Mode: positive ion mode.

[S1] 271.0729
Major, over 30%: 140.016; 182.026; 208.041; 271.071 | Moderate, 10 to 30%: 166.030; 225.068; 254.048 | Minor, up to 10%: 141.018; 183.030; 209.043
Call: Likely 3-(Cystein-S-yl)paracetamol, CC(=O)Nc1ccc(O)c(SCC(N)C(=O)O)c1 (C11H14N2O4S, [M+H]+). Confidence 0.76. Elutes at 0.5 min.
Structure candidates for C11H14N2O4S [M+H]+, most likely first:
3-(Cystein-S-yl)paracetamol, CC(=O)Nc1ccc(O)c(SCC(N)C(=O)O)c1 (0.76)
something else (0.24)
Annotated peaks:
140.016 C6H6NOS+
225.068 C10H13N2O2S+
254.048 C11H12NO4S+

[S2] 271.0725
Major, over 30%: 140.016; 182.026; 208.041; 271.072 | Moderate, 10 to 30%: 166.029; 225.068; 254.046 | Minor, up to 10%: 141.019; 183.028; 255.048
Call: Likely 3-(Cystein-S-yl)paracetamol, CC(=O)Nc1ccc(O)c(SCC(N)C(=O)O)c1 (C11H14N2O4S, [M+H]+). Confidence 0.76. Elutes at 0.6 min.
Structure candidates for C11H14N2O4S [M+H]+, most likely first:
3-(Cystein-S-yl)paracetamol, CC(=O)Nc1ccc(O)c(SCC(N)C(=O)O)c1 (0.76)
something else (0.24)
Annotated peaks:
140.016 C6H6NOS+
208.041 C10H10NO2S+
225.068 C10H13N2O2S+
271.072 C11H15N2O4S+ precursor

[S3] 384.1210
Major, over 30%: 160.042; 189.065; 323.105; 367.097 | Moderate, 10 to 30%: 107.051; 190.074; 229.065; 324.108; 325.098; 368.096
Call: Ranked ion formulas (unconfirmed): C16H22N3O6S+ (90% of fragment height). Elutes at 0.6 min.

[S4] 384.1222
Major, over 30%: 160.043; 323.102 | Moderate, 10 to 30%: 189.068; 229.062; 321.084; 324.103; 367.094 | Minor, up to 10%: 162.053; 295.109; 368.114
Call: Best ion formula, uncertain: C16H22N3O6S+. This scan alone may not settle the call. Elutes at 0.6 min.

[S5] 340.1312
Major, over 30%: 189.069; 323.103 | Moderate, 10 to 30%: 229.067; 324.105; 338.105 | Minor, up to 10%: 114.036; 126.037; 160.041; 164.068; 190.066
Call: Ion C18H18N3O4+, likely [M+H]+ of C18H17N3O4; structure open. This scan alone may not settle the call. Confidence 0.82. Elutes at 0.6 min.
Annotated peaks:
189.069 C15H9+
190.066 C14H8N+
323.103 C18H15N2O4+

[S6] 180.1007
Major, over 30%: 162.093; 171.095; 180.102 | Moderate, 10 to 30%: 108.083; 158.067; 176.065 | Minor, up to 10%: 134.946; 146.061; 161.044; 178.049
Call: Best ion formula, uncertain: C10H14NO2+. This scan alone may not settle the call. Some main peaks are unassigned, so the spectrum may be mixed. Elutes at 0.6 min.

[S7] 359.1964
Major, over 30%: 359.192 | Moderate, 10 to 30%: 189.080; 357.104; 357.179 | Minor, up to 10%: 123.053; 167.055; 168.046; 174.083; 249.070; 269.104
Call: No confident match or formula. Elutes at 0.6 min.

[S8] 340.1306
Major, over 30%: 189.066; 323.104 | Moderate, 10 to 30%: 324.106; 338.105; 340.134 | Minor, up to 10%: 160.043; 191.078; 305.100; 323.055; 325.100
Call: Ion C18H18N3O4+, likely [M+H]+ of C18H17N3O4; structure open. This scan alone may not settle the call. Confidence 0.82. Elutes at 0.6 min.
Annotated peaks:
189.066 C10H9N2O2+
323.104 C18H15N2O4+

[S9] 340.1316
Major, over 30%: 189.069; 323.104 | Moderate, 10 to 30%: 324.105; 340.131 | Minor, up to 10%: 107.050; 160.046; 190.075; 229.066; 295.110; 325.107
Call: Tentatively CC1(C)SC(CNC(=O)C(N)c2ccc(O)cc2)NC1C(=O)O (C15H21N3O4S, [M+H]+). Confidence 0.69. Elutes at 0.6 min.
Structure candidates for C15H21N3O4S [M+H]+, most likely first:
CC1(C)SC(CNC(=O)C(N)c2ccc(O)cc2)NC1C(=O)O (0.69)
something else (0.31)
Annotated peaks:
107.050 C7H7O+
189.069 C7H13N2O2S+
229.066 C9H13N2O3S+
295.110 C14H19N2O3S+
323.104 C15H19N2O4S+
340.131 C15H22N3O4S+ precursor

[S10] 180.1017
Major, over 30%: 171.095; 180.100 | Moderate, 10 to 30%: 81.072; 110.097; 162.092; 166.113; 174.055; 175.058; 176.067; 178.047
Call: Neutral losses: H2O to 162.092. Low-mass fragments fit 110.097 C7H12N+. Elutes at 0.6 min.

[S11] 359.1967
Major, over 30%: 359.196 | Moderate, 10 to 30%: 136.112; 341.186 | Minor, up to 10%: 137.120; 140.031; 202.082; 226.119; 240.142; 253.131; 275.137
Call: Best ion formula, uncertain: C20H27N2O4+. Elutes at 0.7 min.

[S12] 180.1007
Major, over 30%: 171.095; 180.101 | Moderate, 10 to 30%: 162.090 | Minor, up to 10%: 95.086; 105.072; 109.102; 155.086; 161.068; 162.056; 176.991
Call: Best ion formula, uncertain: C10H14NO2+. This scan alone may not settle the call. Elutes at 0.7 min.

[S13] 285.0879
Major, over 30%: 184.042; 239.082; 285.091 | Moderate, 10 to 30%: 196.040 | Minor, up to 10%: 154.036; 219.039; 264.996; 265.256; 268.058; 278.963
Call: Ranked ion formulas (unconfirmed): C10H18N2NaO4S+ (63% of fragment height). Neutral losses: CH2O2 to 239.082. Elutes at 0.7 min.

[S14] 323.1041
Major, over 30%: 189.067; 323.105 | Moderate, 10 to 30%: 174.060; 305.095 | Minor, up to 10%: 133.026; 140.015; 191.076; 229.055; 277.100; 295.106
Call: Ion C15H19N2O4S+, likely [M+H]+ of C15H18N2O4S; structure open. This scan alone may not settle the call. Confidence 0.89. Elutes at 0.8 min.
Annotated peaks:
133.026 C3H5N2O4+
174.060 C7H12NO2S+
189.067 C10H9N2O2+
229.055 C10H13O4S+
277.100 C14H17N2O2S+
305.095 C15H17N2O3S+
323.105 C15H19N2O4S+ precursor

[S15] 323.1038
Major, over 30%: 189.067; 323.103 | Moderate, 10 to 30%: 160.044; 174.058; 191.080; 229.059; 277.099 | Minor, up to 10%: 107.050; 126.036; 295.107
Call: Neutral losses: CH2O2 to 277.099. Low-mass fragments fit 107.050 C7H7O+. Elutes at 0.8 min.

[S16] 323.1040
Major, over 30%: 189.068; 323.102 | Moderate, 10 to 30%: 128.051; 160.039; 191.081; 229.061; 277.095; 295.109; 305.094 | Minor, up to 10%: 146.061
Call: Neutral losses: H2O to 305.094, CO to 295.109. Low-mass fragments fit 128.051 C9H6N+. Elutes at 0.8 min.

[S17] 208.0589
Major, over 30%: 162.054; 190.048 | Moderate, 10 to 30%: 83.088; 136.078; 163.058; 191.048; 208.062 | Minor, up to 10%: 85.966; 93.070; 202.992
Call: Ion C10H10NO4+, likely [M+H]+ of C10H9NO4; structure open. This scan alone may not settle the call. Confidence 0.86. Elutes at 1.5 min.
Annotated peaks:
93.070 C7H9+
162.054 C9H8NO2+
208.062 C10H10NO4+ precursor

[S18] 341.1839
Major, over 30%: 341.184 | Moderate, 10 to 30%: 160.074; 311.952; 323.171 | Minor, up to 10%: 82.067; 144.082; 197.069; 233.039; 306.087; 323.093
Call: Best ion formula, uncertain: C18H26N2NaO3+. This ion alone may not settle the call. Elutes at 1.6 min.

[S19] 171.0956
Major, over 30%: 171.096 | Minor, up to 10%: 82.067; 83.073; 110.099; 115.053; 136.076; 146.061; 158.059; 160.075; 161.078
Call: Unknown. Elutes at 1.7 min.

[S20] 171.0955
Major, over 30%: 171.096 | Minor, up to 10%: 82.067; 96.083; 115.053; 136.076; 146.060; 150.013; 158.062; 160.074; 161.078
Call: Unknown. Elutes at 1.7 min.

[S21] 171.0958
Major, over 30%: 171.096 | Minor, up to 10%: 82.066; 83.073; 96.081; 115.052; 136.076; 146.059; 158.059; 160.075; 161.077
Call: Low-mass fragments fit 96.081 C6H10N+, 82.066 C5H8N+. Elutes at 1.8 min.

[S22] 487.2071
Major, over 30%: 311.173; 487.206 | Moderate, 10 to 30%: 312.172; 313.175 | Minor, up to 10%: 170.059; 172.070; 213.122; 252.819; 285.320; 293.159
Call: Ranked ion formulas (unconfirmed): C25H31N2O8+ (71% of fragment height). Neutral losses: C6H8O6 to 311.173. Elutes at 1.8 min.

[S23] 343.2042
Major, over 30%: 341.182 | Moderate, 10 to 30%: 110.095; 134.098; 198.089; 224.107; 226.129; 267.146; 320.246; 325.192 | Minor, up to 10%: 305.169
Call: Low-mass fragments fit 134.098 C9H12N+. Elutes at 1.9 min.

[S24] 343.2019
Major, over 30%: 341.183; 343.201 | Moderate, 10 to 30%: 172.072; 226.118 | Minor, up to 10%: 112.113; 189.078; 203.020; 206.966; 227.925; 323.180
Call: Best ion formula, uncertain: C20H27N2O3+. Elutes at 1.9 min.

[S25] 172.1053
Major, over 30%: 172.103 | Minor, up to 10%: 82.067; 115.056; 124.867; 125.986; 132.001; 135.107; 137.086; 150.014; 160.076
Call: Not annotated. Elutes at 1.9 min.

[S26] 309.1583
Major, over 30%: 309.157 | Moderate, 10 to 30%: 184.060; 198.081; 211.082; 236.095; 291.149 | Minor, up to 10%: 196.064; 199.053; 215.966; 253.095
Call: Neutral losses: H2O to 291.149, C4H8 to 253.095. Elutes at 2.0 min.

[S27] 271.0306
Major, over 30%: 156.011; 271.028 | Moderate, 10 to 30%: 92.052; 108.046 | Minor, up to 10%: 109.053; 110.057; 157.015; 158.007; 192.017; 226.051
Call: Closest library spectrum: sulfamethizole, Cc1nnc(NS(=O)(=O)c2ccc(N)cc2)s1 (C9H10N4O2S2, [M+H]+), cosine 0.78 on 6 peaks; too weak to name it. Elutes at 2.2 min.

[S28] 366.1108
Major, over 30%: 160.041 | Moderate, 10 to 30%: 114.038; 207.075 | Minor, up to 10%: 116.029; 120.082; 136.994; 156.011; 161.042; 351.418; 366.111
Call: Ion C16H20N3O5S+, likely [M+H]+ of C16H19N3O5S; structure open. Elutes at 2.2 min.

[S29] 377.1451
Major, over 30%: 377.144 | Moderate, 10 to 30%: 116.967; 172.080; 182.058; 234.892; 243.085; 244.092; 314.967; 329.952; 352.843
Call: The ion is C17H21N4O6+. This scan alone may not settle the call. Elutes at 2.3 min.

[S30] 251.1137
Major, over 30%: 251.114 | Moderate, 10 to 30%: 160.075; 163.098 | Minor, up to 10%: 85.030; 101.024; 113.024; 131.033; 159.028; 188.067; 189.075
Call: Low-mass fragments fit 101.024 C4H5O3+. Elutes at 2.3 min.

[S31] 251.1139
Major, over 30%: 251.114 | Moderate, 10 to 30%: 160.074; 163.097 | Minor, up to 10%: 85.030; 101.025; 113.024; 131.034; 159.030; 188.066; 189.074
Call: Ranked ion formulas (unconfirmed): C11H15N4O3+ (53% of fragment height). Elutes at 2.3 min.

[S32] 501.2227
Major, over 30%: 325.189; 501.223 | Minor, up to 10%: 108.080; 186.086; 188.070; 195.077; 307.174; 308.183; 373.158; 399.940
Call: Neutral losses: C6H8O6 to 325.189. Low-mass fragments fit 108.080 C7H10N+. Elutes at 2.3 min.

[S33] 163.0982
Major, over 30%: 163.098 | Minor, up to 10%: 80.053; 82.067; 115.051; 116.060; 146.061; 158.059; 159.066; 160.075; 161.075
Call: Not annotated. Elutes at 2.4 min.

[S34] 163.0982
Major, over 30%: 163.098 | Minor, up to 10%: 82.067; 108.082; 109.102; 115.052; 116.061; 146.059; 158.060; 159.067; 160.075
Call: Low-mass fragments fit 109.102 C8H13+, 108.082 C7H10N+. Elutes at 2.4 min.

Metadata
Source: Homo sapiens
Instrument: impact
Run details: method: C18 reverse phase, ESI positive, Maxis Impact HD; material: feces; clinical group: healthy; time: day 18; extract: ethanol-water (9:1)
Study: Malawi Legume Study
Keywords: Stool, metabolomics
